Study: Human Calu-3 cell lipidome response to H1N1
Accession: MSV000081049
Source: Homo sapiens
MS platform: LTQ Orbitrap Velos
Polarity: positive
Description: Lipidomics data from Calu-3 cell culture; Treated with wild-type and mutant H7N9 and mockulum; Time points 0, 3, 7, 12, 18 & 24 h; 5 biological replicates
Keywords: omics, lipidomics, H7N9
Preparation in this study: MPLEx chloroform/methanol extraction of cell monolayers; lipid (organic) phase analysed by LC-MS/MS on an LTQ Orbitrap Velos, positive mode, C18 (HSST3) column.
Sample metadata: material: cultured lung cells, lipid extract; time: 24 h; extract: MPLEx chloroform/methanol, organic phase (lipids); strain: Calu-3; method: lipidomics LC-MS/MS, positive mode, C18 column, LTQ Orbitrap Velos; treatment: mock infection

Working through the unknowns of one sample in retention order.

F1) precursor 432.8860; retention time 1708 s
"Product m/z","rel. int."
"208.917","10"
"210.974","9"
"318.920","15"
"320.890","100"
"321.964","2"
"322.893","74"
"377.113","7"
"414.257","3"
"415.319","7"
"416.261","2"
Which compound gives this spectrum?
Reads as inorganic or metal-containing ion. This scan alone may not settle the call. Estimated probability 0.73.

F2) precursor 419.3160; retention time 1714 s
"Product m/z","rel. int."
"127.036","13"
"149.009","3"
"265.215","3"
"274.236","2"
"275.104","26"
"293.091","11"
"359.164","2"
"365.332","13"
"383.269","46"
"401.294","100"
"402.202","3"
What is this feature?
Ion formula probably C26H43O4+. This scan alone may not settle the call. Much of the strong signal is not assigned to this ion.

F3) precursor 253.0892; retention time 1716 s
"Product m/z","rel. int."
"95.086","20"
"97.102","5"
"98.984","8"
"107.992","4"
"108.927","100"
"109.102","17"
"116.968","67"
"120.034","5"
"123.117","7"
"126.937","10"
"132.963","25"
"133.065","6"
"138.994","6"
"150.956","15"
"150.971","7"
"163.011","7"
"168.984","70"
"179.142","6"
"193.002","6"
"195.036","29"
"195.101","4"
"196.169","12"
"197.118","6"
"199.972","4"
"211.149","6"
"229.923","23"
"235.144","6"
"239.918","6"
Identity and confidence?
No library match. Formula: undetermined. Fragments with one fitting formula: 123.117 C9H15+, 109.102 C8H13+, 97.102 C7H13+, 95.086 C7H11+.

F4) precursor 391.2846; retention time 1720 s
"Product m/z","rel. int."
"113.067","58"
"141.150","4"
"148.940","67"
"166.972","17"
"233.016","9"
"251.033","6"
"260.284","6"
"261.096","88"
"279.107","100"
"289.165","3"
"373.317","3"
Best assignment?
Ion formula probably C24H39O4+. This scan alone may not settle the call. Much of the strong signal is not assigned to this ion.

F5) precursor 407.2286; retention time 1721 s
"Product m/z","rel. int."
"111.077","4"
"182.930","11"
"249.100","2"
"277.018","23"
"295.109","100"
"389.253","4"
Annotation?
Composition C20H39O4S2+; not identified further. This scan alone may not settle the call. Much of the strong signal is not assigned to this ion.

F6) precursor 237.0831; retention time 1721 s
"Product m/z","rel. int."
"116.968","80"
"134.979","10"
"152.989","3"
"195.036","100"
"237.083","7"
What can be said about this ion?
Likely calcium adduct ion: CaC8H21O3S+. Estimated probability 0.93.

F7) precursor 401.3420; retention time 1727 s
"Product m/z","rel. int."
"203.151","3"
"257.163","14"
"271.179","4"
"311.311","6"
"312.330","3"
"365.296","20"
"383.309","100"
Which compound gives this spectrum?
Composition C27H45O2+; not identified further. This scan alone may not settle the call. Much of the strong signal is not assigned to this ion.

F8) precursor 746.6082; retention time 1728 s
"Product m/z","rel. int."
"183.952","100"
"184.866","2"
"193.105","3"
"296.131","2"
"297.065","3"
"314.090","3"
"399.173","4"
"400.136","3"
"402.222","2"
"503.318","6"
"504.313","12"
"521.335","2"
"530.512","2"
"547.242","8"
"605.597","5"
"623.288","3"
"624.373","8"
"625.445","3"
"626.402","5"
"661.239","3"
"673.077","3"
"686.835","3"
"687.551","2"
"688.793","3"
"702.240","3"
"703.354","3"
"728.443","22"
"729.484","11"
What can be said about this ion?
Ion formula probably C42H85NO7P+. Much of the strong signal is not assigned to this ion.
